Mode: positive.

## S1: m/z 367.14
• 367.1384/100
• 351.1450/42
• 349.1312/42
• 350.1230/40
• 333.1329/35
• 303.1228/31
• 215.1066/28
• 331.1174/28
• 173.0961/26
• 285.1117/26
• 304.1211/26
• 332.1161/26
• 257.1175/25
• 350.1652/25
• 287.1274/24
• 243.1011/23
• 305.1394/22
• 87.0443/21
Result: Reads as metal adduct ion. It comes off at 248 s.

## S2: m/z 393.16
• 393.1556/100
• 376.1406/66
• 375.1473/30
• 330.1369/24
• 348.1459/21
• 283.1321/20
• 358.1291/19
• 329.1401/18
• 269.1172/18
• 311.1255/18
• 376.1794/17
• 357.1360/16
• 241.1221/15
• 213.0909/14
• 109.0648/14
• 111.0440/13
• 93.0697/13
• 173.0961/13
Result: Unassigned. It comes off at 248 s.

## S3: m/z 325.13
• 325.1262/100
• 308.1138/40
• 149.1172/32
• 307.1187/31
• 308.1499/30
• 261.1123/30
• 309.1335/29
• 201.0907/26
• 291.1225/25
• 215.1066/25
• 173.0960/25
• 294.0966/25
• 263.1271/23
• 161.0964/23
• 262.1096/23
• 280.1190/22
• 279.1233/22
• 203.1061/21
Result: Reads as metal adduct ion. It comes off at 261 s.

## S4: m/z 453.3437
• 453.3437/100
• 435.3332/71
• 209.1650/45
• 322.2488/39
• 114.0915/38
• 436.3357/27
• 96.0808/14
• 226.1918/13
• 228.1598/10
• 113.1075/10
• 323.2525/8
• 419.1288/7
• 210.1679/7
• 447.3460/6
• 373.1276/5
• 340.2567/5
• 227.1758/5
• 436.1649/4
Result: Fragments with one fitting formula: 113.1075 C6H13N2+, 96.0808 C6H10N+. It comes off at 251 s.

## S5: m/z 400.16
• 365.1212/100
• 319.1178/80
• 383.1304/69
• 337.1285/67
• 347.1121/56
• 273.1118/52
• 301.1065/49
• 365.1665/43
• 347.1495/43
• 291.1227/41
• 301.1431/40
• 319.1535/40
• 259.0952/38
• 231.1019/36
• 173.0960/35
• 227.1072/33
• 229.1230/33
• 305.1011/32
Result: Unknown. It comes off at 253 s.

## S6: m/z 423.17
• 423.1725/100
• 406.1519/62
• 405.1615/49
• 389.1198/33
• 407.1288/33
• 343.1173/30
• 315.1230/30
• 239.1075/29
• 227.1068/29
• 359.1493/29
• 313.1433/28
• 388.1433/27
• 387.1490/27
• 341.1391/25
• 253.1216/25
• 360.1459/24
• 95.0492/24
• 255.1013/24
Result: Reads as metal adduct ion. It comes off at 247 s.

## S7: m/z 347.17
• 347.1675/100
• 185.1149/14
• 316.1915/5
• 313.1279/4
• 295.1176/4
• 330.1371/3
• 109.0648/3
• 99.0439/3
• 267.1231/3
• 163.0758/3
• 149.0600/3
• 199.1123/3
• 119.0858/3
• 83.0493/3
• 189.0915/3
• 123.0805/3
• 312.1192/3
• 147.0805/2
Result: Fragments with one fitting formula: 119.0858 C9H11+. It comes off at 249 s.

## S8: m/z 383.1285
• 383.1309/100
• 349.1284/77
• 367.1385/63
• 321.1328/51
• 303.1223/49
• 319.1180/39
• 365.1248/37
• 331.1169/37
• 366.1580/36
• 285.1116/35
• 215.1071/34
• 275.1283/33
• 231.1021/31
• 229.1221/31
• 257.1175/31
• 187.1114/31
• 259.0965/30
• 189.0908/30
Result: Reads as metal adduct ion. It comes off at 249 s.

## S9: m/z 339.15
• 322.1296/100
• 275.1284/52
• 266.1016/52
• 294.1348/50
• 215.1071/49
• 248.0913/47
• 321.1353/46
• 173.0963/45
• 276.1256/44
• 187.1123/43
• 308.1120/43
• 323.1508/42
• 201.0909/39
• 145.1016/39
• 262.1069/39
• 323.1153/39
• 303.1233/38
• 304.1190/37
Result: Reads as metal adduct ion. It comes off at 260 s.

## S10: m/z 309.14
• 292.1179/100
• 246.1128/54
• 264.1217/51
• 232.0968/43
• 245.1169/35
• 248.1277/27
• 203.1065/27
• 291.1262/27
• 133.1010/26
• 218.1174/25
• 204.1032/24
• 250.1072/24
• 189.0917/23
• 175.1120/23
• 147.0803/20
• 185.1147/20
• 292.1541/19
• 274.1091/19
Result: Not annotated. It comes off at 253 s.

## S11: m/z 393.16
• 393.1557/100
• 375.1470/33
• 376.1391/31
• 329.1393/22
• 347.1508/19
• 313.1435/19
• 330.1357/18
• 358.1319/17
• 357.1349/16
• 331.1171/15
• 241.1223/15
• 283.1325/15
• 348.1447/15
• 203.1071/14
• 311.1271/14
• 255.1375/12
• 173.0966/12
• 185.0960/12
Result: Reads as metal adduct ion. It comes off at 257 s.

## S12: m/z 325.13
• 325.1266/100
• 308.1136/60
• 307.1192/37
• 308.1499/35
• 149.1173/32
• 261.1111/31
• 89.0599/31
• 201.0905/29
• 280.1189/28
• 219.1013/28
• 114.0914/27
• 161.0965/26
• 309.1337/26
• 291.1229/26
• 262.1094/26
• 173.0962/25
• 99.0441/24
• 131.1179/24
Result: Reads as metal adduct ion. It comes off at 255 s.

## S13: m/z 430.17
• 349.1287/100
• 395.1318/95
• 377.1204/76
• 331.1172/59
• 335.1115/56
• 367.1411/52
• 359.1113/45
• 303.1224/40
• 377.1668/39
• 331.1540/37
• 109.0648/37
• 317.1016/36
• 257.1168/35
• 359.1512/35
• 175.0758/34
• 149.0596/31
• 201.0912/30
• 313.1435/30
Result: Unknown. It comes off at 248 s.

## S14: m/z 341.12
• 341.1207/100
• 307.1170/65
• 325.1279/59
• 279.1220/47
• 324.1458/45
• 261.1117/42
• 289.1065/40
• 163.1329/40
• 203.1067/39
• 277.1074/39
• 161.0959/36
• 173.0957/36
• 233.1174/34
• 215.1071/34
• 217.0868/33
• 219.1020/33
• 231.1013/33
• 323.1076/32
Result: Likely calcium adduct ion: CaC14H25N2O3S+. It comes off at 255 s.

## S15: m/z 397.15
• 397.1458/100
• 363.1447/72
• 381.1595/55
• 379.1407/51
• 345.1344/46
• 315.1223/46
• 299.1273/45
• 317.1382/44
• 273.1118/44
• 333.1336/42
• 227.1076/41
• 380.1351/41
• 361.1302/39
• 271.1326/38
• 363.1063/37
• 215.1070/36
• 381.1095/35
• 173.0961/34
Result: Reads as metal adduct ion. It comes off at 252 s.

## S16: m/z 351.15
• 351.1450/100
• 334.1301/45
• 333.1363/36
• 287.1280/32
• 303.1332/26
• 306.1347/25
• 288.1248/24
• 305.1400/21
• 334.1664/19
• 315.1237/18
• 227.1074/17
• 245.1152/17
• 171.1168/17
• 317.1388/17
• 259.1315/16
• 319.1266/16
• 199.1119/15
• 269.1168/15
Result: Not annotated. It comes off at 258 s.

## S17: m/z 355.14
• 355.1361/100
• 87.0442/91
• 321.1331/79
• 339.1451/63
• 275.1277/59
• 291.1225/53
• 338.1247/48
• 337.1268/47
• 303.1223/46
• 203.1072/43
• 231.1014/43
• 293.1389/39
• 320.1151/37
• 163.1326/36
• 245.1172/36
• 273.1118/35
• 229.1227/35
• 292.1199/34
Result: Reads as metal adduct ion. It comes off at 252 s.

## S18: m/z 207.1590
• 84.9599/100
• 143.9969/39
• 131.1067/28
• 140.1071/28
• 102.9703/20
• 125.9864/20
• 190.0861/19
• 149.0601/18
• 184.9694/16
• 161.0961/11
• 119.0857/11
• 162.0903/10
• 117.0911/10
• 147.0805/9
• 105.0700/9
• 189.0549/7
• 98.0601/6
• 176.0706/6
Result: Unassigned. It comes off at 263 s.

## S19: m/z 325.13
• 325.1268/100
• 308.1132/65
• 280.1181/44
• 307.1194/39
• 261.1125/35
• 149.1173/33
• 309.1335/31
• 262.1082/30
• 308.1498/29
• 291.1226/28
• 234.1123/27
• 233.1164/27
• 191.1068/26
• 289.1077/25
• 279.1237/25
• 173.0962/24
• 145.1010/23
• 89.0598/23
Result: Likely calcium adduct ion: CaC13H23N3O4+. It comes off at 249 s.

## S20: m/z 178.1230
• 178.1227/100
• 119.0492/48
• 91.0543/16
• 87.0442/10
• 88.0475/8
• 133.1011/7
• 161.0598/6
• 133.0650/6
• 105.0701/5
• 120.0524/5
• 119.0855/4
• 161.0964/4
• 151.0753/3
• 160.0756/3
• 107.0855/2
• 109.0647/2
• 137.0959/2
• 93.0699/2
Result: Fragments with one fitting formula: 119.0855 C9H11+, 105.0701 C8H9+, 91.0543 C7H7+. It comes off at 250 s.

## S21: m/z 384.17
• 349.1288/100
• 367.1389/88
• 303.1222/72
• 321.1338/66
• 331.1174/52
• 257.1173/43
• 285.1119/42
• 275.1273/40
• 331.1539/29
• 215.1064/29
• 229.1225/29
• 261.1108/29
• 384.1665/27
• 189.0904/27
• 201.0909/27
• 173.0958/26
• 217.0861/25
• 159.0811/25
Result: Likely calcium adduct ion: CaC18H29N2O3Na+. It comes off at 252 s.

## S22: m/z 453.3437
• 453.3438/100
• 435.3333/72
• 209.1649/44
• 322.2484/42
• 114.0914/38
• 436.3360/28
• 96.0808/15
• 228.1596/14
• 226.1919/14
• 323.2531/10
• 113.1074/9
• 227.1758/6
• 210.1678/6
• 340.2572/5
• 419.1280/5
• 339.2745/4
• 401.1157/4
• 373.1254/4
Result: Fragments with one fitting formula: 113.1074 C6H13N2+, 96.0808 C6H10N+. It comes off at 257 s.

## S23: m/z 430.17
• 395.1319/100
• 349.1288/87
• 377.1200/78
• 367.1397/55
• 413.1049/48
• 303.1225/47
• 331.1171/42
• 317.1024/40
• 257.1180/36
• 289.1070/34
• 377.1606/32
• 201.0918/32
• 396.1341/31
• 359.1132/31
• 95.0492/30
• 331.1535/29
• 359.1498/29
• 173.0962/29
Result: Unknown. It comes off at 254 s.

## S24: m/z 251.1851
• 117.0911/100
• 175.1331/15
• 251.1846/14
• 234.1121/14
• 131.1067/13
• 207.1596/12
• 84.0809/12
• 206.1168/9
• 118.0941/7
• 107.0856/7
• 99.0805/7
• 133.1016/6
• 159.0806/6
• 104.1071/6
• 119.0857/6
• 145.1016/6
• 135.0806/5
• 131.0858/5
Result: Fragments with one fitting formula: 133.1016 C10H13+, 107.0856 C8H11+, 84.0809 C5H10N+. It comes off at 262 s.

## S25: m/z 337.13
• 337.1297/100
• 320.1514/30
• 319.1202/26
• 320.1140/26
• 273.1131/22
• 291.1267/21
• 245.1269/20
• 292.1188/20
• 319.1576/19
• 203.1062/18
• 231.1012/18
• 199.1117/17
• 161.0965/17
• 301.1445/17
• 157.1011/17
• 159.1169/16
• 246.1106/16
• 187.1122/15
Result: Likely calcium adduct ion: CaC14H23N3O4+. It comes off at 260 s.

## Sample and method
Source given for the study: environmental samples
Mass spectrometer: Q Exactive
Preparation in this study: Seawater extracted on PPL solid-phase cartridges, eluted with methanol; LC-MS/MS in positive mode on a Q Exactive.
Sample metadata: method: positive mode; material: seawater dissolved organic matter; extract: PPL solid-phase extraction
Title: Marine DOM Hawaii K-Bay Survey
Keywords: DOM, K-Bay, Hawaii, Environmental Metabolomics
